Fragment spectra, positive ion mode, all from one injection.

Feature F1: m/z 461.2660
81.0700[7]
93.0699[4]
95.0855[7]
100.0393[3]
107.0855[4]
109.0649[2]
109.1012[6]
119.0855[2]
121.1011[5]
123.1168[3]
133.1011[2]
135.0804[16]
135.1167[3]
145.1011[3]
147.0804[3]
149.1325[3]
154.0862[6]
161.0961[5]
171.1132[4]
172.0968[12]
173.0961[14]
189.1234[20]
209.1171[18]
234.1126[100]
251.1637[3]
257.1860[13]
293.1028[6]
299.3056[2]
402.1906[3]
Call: Likely formula C25H33NO6 ([M+NH4]+, ion C25H37N2O6+). Eluted at 9.5 min.
Possible structures for C25H33NO6 [M+NH4]+ (probability): CC(C)OCC(O)COc1ccc(C(C)(C)c2ccc(OCC3CNC(=O)O3)cc2)cc1 (in silico): 0.20 | something else: 0.80
Assigned peaks: 293.1028 C15H17O6+ | 257.1860 C13H25N2O3+ | 234.1126 C13H16NO3+ | 209.1171 C12H17O3+ | 189.1234 C8H17N2O3+ | 173.0961 C12H13O+ | 172.0968 C8H14NO3+ | 161.0961 C11H13O+ | 154.0862 C8H12NO2+ | 135.0804 C9H11O+ | 109.1012 C8H13+ | 107.0855 C8H11+ | 95.0855 C7H11+ | 81.0700 C6H9+

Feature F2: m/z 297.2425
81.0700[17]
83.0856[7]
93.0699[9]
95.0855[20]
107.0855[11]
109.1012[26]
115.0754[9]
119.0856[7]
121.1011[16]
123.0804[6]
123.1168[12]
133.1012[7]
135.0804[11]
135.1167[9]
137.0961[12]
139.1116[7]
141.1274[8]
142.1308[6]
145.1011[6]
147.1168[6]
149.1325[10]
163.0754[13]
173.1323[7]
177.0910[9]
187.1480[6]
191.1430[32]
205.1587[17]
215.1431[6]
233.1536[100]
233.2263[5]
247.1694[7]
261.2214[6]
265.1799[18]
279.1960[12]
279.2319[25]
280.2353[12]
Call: Composition C18H33O3+; not identified further. Some main peaks are unassigned, so the spectrum may be mixed. Eluted at 10.3 min.

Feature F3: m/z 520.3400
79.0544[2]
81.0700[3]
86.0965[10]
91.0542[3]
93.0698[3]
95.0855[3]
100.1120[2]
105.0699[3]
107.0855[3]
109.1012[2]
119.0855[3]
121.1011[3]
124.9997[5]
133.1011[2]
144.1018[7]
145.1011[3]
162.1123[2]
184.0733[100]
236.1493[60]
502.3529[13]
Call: Likely formula C26H50NO7P ([M+H]+, ion C26H51NO7P+). Likely class: Glycerophospholipids. Eluted at 10.0 min.
Assigned peaks: 184.0733 C5H15NO4P+ | 144.1018 C7H14NO2+ | 124.9997 C2H6O4P+ | 86.0965 C5H12N+

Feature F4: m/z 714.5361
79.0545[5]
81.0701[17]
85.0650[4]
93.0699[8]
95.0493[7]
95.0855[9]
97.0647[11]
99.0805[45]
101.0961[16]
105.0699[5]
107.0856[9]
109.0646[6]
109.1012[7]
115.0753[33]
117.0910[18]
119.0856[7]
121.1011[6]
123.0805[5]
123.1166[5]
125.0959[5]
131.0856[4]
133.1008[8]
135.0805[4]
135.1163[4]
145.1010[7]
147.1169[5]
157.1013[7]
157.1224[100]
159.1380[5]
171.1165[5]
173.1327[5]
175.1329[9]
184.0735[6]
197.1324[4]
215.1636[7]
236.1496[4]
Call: Ion formula probably C36H76NO12+. Eluted at 10.7 min.
Possible structures for C36H72O12 [M+NH4]+ (probability): C=CCOCC(C)OCC(C)OCC(C)OCC(C)OCC(C)OCC(C)OCC(C)OCC(C)OCC(C)OCC(C)OCC(C)O (in silico): 0.17 | something else: 0.83
Assigned peaks: 236.1496 C10H22NO5+ | 215.1636 C12H23O3+ | 197.1324 C15H17+ | 175.1329 C9H19O3+ | 173.1327 C13H17+ | 171.1165 C13H15+ | 159.1380 C9H19O2+ | 157.1224 C9H17O2+ | 157.1013 C12H13+ | 147.1169 C11H15+ | 145.1010 C11H13+ | 125.0959 C8H13O+ | 123.1166 C9H15+ | 123.0805 C8H11O+ | 119.0856 C9H11+ | 117.0910 C6H13O2+ | 115.0753 C6H11O2+ | 109.1012 C8H13+ | 109.0646 C7H9O+ | 107.0856 C8H11+ | 105.0699 C8H9+ | 101.0961 C6H13O+ | 99.0805 C6H11O+ | 97.0647 C6H9O+ | 95.0855 C7H11+ | 95.0493 C6H7O+ | 93.0699 C7H9+ | 81.0701 C6H9+ | 79.0545 C6H7+

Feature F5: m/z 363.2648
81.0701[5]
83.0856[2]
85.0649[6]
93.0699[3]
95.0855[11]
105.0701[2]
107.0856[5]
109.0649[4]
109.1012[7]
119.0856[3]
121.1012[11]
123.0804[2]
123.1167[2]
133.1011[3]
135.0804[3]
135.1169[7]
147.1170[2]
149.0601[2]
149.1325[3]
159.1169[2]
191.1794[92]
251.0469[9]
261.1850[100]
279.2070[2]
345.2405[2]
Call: Ion formula probably C21H35N2O3+. Eluted at 11.0 min.
Assigned peaks: 261.1850 C17H25O2+ | 191.1794 C14H23+ | 135.1169 C10H15+ | 109.1012 C8H13+ | 107.0856 C8H11+ | 95.0855 C7H11+ | 85.0649 C5H9O+ | 81.0701 C6H9+

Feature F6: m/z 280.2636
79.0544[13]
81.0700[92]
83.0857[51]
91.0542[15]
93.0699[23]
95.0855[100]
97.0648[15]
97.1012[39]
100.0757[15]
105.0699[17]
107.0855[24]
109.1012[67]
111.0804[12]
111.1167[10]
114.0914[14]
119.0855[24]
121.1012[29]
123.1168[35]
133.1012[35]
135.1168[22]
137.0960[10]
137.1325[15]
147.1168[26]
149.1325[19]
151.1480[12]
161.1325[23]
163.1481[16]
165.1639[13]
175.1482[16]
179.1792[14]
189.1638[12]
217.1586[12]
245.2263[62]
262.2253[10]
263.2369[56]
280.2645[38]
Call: Likely the lipid FA 18:2 amide (C18H33NO, [M+H]+). Eluted at 10.2 min.
Assigned peaks: 280.2645 precursor | 263.2369 C18H31O+ (loss of NH3) | 245.2263 C18H29+ (loss of H2O + NH3) | 179.1792 C13H23+ | 165.1639 C12H21+ | 163.1481 C12H19+ | 151.1480 C11H19+ | 149.1325 C11H17+ | 147.1168 C11H15+ | 137.1325 C10H17+ | 137.0960 C9H13O+ | 135.1168 C10H15+ | 123.1168 C9H15+ | 119.0855 C9H11+ | 114.0914 C6H12NO+ | 111.1167 C8H15+ | 111.0804 C7H11O+ | 109.1012 C8H13+ | 107.0855 C8H11+ | 105.0699 C8H9+ | 100.0757 C5H10NO+ | 97.1012 C7H13+ | 97.0648 C6H9O+ | 95.0855 C7H11+ | 93.0699 C7H9+ | 91.0542 C7H7+ | 83.0857 C6H11+ | 81.0700 C6H9+ | 79.0544 C6H7+

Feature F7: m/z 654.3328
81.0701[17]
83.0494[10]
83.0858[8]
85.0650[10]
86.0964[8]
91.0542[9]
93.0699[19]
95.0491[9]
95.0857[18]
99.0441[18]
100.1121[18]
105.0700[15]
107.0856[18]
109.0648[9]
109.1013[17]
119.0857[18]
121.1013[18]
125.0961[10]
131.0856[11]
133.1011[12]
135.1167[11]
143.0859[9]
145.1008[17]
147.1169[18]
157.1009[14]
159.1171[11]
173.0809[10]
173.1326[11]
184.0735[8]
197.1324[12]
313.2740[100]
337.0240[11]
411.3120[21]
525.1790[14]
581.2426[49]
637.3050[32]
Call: Ion formula probably C33H54NO8P2+. This scan alone may not settle the call. Eluted at 11.1 min.
Assigned peaks: 637.3050 C33H51O8P2+ (loss of NH3) | 581.2426 C29H43O8P2+ (loss of C4H11N) | 525.1790 C25H35O8P2+ | 337.0240 C11H15O8P2+ | 313.2740 C19H37O3+ | 197.1324 C15H17+ | 184.0735 C5H15NO4P+ | 173.1326 C13H17+ | 173.0809 C8H13O4+ | 159.1171 C12H15+ | 157.1009 C12H13+ | 147.1169 C11H15+ | 145.1008 C11H13+ | 143.0859 C11H11+ | 135.1167 C10H15+ | 131.0856 C10H11+ | 125.0961 C8H13O+ | 119.0857 C9H11+ | 109.1013 C8H13+ | 109.0648 C7H9O+ | 107.0856 C8H11+ | 105.0700 C8H9+ | 99.0441 C5H7O2+ | 95.0857 C7H11+ | 95.0491 C6H7O+ | 93.0699 C7H9+ | 91.0542 C7H7+ | 85.0650 C5H9O+ | 83.0858 C6H11+ | 83.0494 C5H7O+ | 81.0701 C6H9+

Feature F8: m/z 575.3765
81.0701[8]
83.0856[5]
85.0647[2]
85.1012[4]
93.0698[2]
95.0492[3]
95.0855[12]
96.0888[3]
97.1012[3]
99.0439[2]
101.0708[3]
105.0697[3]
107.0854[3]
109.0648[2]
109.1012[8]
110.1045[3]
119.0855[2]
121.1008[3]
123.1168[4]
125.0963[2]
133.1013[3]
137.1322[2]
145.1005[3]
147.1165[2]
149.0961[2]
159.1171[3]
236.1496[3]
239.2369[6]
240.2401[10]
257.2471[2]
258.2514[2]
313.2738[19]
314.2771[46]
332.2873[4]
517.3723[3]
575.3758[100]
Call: Likely formula C28H56O10 ([M+Na]+, ion C28H56NaO10+). This ion alone may not settle the call. Eluted at 10.6 min.
Assigned peaks: 575.3758 precursor | 313.2738 C19H37O3+ | 257.2471 C16H33O2+ | 239.2369 C16H31O+ | 159.1171 C12H15+ | 149.0961 C10H13O+ | 147.1165 C11H15+ | 145.1005 C11H13+ | 137.1322 C10H17+ | 125.0963 C8H13O+ | 123.1168 C9H15+ | 119.0855 C9H11+ | 109.1012 C8H13+ | 109.0648 C7H9O+ | 107.0854 C8H11+ | 105.0697 C8H9+ | 99.0439 C5H7O2+ | 97.1012 C7H13+ | 95.0855 C7H11+ | 95.0492 C6H7O+ | 93.0698 C7H9+ | 85.1012 C6H13+ | 85.0647 C5H9O+ | 83.0856 C6H11+ | 81.0701 C6H9+

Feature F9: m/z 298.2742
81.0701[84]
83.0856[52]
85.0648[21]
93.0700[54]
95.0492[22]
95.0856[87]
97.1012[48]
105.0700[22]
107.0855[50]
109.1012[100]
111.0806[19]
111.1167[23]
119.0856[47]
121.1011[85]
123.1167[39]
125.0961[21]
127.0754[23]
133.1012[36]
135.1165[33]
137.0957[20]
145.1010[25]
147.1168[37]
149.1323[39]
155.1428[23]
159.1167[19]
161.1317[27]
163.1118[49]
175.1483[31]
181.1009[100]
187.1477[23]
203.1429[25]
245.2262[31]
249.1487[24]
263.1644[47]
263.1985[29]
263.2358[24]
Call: Likely the lipid FA 18:2 (C18H32O2, [M+NH4]+). Eluted at 9.5 min.
Assigned peaks: 245.2262 C18H29+ (loss of 2 H2O + NH3) | 163.1118 C11H15O+ | 161.1317 C12H17+ | 159.1167 C12H15+ | 155.1428 C10H19O+ | 149.1323 C11H17+ | 147.1168 C11H15+ | 145.1010 C11H13+ | 137.0957 C9H13O+ | 135.1165 C10H15+ | 127.0754 C7H11O2+ | 125.0961 C8H13O+ | 123.1167 C9H15+ | 119.0856 C9H11+ | 111.1167 C8H15+ | 111.0806 C7H11O+ | 109.1012 C8H13+ | 107.0855 C8H11+ | 105.0700 C8H9+ | 97.1012 C7H13+ | 95.0856 C7H11+ | 95.0492 C6H7O+ | 93.0700 C7H9+ | 85.0648 C5H9O+ | 83.0856 C6H11+ | 81.0701 C6H9+

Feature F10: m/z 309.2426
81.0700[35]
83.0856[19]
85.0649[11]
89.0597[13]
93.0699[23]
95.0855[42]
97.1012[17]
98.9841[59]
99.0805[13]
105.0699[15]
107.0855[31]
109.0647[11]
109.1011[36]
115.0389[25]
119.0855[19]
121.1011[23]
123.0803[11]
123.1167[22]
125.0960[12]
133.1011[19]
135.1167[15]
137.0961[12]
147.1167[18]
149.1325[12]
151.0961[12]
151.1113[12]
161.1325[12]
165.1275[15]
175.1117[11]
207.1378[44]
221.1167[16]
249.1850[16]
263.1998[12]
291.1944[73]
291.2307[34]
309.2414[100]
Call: Composition C19H33O3+; not identified further. Eluted at 10.2 min.
Assigned peaks: 309.2414 precursor | 263.1998 C17H27O2+ (loss of C2H6O) | 249.1850 C16H25O2+ (loss of C3H8O) | 207.1378 C13H19O2+ | 165.1275 C11H17O+ | 161.1325 C12H17+ | 151.1113 C10H15O+ | 149.1325 C11H17+ | 147.1167 C11H15+ | 137.0961 C9H13O+ | 135.1167 C10H15+ | 125.0960 C8H13O+ | 123.1167 C9H15+ | 123.0803 C8H11O+ | 119.0855 C9H11+ | 115.0389 C5H7O3+ | 109.1011 C8H13+ | 109.0647 C7H9O+ | 107.0855 C8H11+ | 105.0699 C8H9+ | 99.0805 C6H11O+ | 97.1012 C7H13+ | 95.0855 C7H11+ | 93.0699 C7H9+ | 85.0649 C5H9O+ | 83.0856 C6H11+ | 81.0700 C6H9+

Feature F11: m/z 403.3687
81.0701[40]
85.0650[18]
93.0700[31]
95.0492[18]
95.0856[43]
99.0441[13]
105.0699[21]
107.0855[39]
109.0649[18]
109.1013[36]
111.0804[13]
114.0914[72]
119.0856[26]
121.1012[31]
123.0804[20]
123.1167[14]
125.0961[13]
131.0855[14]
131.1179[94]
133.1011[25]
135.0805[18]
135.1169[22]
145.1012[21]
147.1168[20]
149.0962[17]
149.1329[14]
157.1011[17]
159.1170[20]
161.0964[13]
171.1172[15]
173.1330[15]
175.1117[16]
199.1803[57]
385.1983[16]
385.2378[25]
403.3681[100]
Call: Likely formula C26H46N2O ([M+H]+, ion C26H47N2O+). Eluted at 9.6 min.
Possible structures for C26H46N2O [M+H]+ (probability): CC(=O)NCCCCNCC=C(C)CCC=C(C)CCC=C(C)CCC=C(C)C (in silico): 0.08 | Cyclovirobuxine D, CNC(C)C1C(O)CC2(C)C3CCC4C(C)(C)C(NC)CCC45CC35CCC12C: 0.05 | CCCCCC=CCC=CCC=CCC=CCCCCNCCCCNC(C)=O (in silico): 0.03 | something else: 0.84
Assigned peaks: 403.3681 precursor | 199.1803 C11H23N2O+ | 175.1117 C12H15O+ | 173.1330 C13H17+ | 171.1172 C13H15+ | 161.0964 C11H13O+ | 159.1170 C12H15+ | 157.1011 C12H13+ | 149.1329 C11H17+ | 149.0962 C10H13O+ | 147.1168 C11H15+ | 145.1012 C11H13+ | 135.1169 C10H15+ | 135.0805 C9H11O+ | 131.1179 C6H15N2O+ | 131.0855 C10H11+ | 125.0961 C8H13O+ | 123.1167 C9H15+ | 123.0804 C8H11O+ | 119.0856 C9H11+ | 114.0914 C6H12NO+ | 111.0804 C7H11O+ | 109.1013 C8H13+ | 109.0649 C7H9O+ | 107.0855 C8H11+ | 105.0699 C8H9+ | 95.0856 C7H11+ | 95.0492 C6H7O+ | 93.0700 C7H9+ | 85.0650 C5H9O+ | 81.0701 C6H9+

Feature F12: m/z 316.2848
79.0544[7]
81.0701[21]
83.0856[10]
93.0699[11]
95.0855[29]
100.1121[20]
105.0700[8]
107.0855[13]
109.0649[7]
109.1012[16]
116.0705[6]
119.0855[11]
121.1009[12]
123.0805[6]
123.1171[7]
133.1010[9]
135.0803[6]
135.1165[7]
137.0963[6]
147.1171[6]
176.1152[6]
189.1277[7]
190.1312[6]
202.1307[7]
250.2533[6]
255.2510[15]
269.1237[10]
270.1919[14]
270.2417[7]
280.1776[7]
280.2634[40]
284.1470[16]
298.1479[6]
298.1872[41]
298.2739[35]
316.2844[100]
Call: Composition C18H38NO3+; not identified further. This scan alone may not settle the call. Eluted at 9.5 min.
Assigned peaks: 316.2844 precursor | 298.2739 C18H36NO2+ (loss of H2O) | 280.2634 C18H34NO+ (loss of 2 H2O) | 250.2533 C17H32N+ (loss of CH6O3) | 147.1171 C11H15+ | 137.0963 C9H13O+ | 135.1165 C10H15+ | 135.0803 C9H11O+ | 123.1171 C9H15+ | 123.0805 C8H11O+ | 119.0855 C9H11+ | 109.1012 C8H13+ | 109.0649 C7H9O+ | 107.0855 C8H11+ | 105.0700 C8H9+ | 95.0855 C7H11+ | 93.0699 C7H9+ | 83.0856 C6H11+ | 81.0701 C6H9+ | 79.0544 C6H7+

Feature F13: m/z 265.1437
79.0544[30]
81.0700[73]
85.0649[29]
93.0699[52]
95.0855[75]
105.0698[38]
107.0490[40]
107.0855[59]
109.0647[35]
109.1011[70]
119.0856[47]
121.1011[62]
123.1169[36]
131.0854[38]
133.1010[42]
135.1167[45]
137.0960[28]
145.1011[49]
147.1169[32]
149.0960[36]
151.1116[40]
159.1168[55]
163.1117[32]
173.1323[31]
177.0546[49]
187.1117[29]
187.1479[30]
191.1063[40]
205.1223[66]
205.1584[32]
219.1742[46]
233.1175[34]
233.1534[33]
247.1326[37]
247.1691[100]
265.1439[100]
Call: Composition C15H21O4+; not identified further. Eluted at 9.9 min.
Assigned peaks: 265.1439 precursor | 247.1326 C15H19O3+ (loss of H2O) | 233.1175 C14H17O3+ (loss of CH4O) | 205.1223 C13H17O2+ (loss of C2H4O2) | 191.1063 C12H15O2+ (loss of C3H6O2) | 187.1479 C14H19+ (loss of CH2O4) | 187.1117 C13H15O+ (loss of C2H6O3) | 177.0546 C10H9O3+ (loss of C5H12O) | 173.1323 C13H17+ (loss of C2H4O4) | 163.1117 C11H15O+ | 159.1168 C12H15+ | 151.1116 C10H15O+ | 149.0960 C10H13O+ | 147.1169 C11H15+ | 145.1011 C11H13+ | 137.0960 C9H13O+ | 135.1167 C10H15+ | 131.0854 C10H11+ | 123.1169 C9H15+ | 119.0856 C9H11+ | 109.1011 C8H13+ | 109.0647 C7H9O+ | 107.0855 C8H11+ | 107.0490 C7H7O+ | 105.0698 C8H9+ | 95.0855 C7H11+ | 93.0699 C7H9+ | 85.0649 C5H9O+ | 81.0700 C6H9+ | 79.0544 C6H7+

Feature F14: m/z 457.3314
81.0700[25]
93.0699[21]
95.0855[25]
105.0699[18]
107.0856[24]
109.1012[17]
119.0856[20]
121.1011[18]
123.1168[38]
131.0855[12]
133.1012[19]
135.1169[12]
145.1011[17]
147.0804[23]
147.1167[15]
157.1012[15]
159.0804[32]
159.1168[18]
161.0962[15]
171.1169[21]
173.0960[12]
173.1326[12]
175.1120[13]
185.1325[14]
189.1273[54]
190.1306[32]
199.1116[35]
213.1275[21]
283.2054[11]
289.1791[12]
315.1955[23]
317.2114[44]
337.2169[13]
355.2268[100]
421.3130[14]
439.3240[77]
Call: Likely formula C29H44O4 ([M+H]+, ion C29H45O4+). Eluted at 9.4 min.
Possible structures for C29H44O4 [M+H]+ (probability): Callystatin A, CCC(C=CC1CC=CC(=O)O1)=CC(C)CC=CC(C)=CC(C)C(=O)C(C)C(O)C(C)CC: 0.16 | CC(C)=CCCC1=C2C(CC3(C)C2CC(O)C2C4(C)CCC(O)C(C)C4CCC23C)OC1=O: 0.03 | something else: 0.81
Assigned peaks: 355.2268 C23H31O3+ | 317.2114 C20H29O3+ | 315.1955 C20H27O3+ | 289.1791 C18H25O3+ | 283.2054 C20H27O+ | 213.1275 C15H17O+ | 199.1116 C14H15O+ | 189.1273 C13H17O+ | 185.1325 C14H17+ | 175.1120 C12H15O+ | 173.1326 C13H17+ | 173.0960 C12H13O+ | 171.1169 C13H15+ | 161.0962 C11H13O+ | 159.1168 C12H15+ | 159.0804 C11H11O+ | 157.1012 C12H13+ | 147.1167 C11H15+ | 147.0804 C10H11O+ | 145.1011 C11H13+ | 135.1169 C10H15+ | 131.0855 C10H11+ | 123.1168 C9H15+ | 119.0856 C9H11+ | 109.1012 C8H13+ | 107.0856 C8H11+ | 105.0699 C8H9+ | 95.0855 C7H11+ | 93.0699 C7H9+ | 81.0700 C6H9+

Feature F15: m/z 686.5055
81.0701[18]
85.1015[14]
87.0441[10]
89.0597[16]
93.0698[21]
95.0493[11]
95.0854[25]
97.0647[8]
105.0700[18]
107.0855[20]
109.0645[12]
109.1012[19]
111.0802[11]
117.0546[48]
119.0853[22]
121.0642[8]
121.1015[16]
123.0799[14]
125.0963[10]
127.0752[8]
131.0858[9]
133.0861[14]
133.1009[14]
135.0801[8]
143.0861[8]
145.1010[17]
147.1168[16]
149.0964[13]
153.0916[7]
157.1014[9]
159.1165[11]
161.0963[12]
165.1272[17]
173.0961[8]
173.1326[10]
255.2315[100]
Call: Likely formula C34H68O12 ([M+NH4]+, ion C34H72NO12+). This scan alone may not settle the call. Eluted at 11.0 min.
Possible structures for C34H68O12 [M+NH4]+ (probability): CCCCCCCCCCCCCC(=O)OCCOCCOCCOCCOCCOCCOCCOCCOCCOCCO: 0.38 | something else: 0.62
Assigned peaks: 255.2315 C16H31O2+ | 173.1326 C13H17+ | 173.0961 C12H13O+ | 165.1272 C11H17O+ | 161.0963 C11H13O+ | 159.1165 C12H15+ | 157.1014 C12H13+ | 153.0916 C9H13O2+ | 149.0964 C10H13O+ | 147.1168 C11H15+ | 145.1010 C11H13+ | 143.0861 C11H11+ | 135.0801 C9H11O+ | 131.0858 C10H11+ | 127.0752 C7H11O2+ | 125.0963 C8H13O+ | 123.0799 C8H11O+ | 121.0642 C8H9O+ | 119.0853 C9H11+ | 117.0546 C5H9O3+ | 111.0802 C7H11O+ | 109.1012 C8H13+ | 109.0645 C7H9O+ | 107.0855 C8H11+ | 105.0700 C8H9+ | 97.0647 C6H9O+ | 95.0854 C7H11+ | 95.0493 C6H7O+ | 93.0698 C7H9+ | 89.0597 C4H9O2+ | 87.0441 C4H7O2+ | 85.1015 C6H13+ | 81.0701 C6H9+

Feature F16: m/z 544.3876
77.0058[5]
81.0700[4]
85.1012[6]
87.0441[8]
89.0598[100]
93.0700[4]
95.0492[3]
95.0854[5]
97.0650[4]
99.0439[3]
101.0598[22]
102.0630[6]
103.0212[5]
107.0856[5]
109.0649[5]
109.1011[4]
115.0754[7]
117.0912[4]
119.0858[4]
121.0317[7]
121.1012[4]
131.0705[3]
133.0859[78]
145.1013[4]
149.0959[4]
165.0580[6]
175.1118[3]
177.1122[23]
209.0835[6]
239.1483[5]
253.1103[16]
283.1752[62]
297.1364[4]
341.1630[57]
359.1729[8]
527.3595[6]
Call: By mass alone: 115.0754 C6H11O2+, 101.0598 C5H9O2+, 95.0854 C7H11+, 89.0598 C4H9O2+, 87.0441 C4H7O2+, 85.1012 C6H13+. No confident formula. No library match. Eluted at 9.4 min.

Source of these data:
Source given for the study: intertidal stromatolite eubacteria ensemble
Acquired on: Q Exactive
Study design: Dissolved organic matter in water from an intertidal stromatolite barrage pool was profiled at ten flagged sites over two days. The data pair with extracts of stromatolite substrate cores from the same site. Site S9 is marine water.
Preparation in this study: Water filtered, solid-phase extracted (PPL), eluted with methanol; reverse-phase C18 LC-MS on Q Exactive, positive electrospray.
Material: pool water (dissolved organic matter)
Method: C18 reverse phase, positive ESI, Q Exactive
Site: S3
Setting: stromatolite barrage pool
Study: South African (Nov 2018) stromatolites Dissolved Organic Matter analysis of Schoenmakerskop barrage pool
Repository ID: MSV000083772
